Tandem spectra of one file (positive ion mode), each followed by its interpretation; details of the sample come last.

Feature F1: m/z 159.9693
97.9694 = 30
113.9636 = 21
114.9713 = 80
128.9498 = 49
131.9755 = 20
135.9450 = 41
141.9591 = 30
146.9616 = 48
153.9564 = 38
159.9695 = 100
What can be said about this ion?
Likely inorganic or metal-containing ion. Estimated probability 0.80. RT = 14.9 min

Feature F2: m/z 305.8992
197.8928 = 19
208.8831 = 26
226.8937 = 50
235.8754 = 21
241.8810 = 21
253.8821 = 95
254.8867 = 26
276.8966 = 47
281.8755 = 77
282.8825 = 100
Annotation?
Likely inorganic or metal-containing ion. Estimated probability 0.80. RT = 14.9 min

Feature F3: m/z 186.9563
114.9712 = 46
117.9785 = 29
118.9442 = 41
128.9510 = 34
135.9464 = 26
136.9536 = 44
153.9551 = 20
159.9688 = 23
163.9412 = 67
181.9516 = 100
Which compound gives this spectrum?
Likely inorganic or metal-containing ion. Estimated probability 0.80. RT = 15.0 min

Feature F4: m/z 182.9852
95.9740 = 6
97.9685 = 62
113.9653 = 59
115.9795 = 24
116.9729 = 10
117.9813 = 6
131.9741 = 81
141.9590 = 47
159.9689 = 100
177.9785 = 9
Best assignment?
Likely inorganic or metal-containing ion. Estimated probability 0.80. RT = 15.0 min

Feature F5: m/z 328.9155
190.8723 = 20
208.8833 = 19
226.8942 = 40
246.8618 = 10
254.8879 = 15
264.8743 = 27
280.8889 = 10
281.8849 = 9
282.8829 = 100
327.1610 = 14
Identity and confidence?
Likely inorganic or metal-containing ion. Estimated probability 0.80. RT = 14.9 min

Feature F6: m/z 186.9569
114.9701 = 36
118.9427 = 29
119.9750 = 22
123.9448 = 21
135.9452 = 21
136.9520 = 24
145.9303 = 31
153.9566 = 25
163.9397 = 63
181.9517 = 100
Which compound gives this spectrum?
Likely inorganic or metal-containing ion. Estimated probability 0.80. RT = 15.0 min

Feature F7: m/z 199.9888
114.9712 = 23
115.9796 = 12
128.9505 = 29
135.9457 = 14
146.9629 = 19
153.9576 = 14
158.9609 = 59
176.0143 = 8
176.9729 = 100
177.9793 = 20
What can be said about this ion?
Likely inorganic or metal-containing ion. Estimated probability 0.80. RT = 14.9 min

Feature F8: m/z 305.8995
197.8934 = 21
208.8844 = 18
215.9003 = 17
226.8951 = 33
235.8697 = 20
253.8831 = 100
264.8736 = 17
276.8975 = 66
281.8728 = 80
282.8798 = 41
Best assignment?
Likely inorganic or metal-containing ion. Estimated probability 0.80. RT = 14.8 min

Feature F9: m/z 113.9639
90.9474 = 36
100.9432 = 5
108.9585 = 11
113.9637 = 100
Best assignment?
Probably not a sample metabolite as such: iron adduct ion, FeC2H4NO+. Estimated probability 0.96. RT = 14.9 min

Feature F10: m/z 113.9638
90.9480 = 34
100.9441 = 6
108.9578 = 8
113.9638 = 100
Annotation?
Probably not a sample metabolite as such: iron adduct ion, FeC2H4NO+. Estimated probability 0.96. RT = 14.9 min

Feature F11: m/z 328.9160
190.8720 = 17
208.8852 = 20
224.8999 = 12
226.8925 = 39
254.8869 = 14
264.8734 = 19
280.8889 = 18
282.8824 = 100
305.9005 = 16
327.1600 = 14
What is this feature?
Likely inorganic or metal-containing ion. Estimated probability 0.80. RT = 14.9 min

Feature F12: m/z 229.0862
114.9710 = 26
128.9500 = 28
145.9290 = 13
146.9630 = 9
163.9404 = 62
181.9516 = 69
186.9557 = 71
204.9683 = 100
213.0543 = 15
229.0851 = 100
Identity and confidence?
Ion C14H13O3+, likely [M+H]+ of C14H12O3; structure open. Much of the strong signal is not assigned to this ion. RT = 14.9 min

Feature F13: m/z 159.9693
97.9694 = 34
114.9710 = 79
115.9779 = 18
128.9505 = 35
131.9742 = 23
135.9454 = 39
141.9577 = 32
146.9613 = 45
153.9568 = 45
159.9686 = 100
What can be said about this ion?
Likely inorganic or metal-containing ion. Estimated probability 0.80. RT = 14.9 min

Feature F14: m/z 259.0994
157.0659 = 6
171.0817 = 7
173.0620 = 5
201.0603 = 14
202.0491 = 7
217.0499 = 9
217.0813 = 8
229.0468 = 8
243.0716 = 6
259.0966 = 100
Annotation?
No confident formula. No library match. RT = 15.0 min

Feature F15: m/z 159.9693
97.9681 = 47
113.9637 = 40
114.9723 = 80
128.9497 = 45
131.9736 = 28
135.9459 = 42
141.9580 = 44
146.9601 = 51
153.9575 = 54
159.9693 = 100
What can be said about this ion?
Likely inorganic or metal-containing ion. Estimated probability 0.80. RT = 14.9 min

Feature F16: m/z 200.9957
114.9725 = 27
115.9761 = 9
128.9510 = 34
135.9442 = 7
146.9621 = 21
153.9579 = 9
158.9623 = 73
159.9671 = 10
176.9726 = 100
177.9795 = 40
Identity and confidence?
Likely inorganic or metal-containing ion. Estimated probability 0.80. RT = 14.9 min

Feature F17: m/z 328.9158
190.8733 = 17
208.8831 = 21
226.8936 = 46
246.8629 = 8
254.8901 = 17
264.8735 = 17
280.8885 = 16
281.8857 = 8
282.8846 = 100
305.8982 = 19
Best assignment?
Likely inorganic or metal-containing ion. Estimated probability 0.80. RT = 14.9 min

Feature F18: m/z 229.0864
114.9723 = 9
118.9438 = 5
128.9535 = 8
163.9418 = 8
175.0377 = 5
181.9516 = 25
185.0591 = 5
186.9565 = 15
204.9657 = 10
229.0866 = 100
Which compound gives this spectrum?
Ion formula probably C14H13O3+. RT = 15.0 min

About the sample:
Sample origin: Citrus sinensis
Acquired on: maXis 4G
Preparation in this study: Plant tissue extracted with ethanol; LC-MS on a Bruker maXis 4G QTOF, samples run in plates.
Run details: strain: Valencia; hlb disease rating: 2; genotype: rootstock: Swingle; health: Unclassified; material: Leaf
Dataset: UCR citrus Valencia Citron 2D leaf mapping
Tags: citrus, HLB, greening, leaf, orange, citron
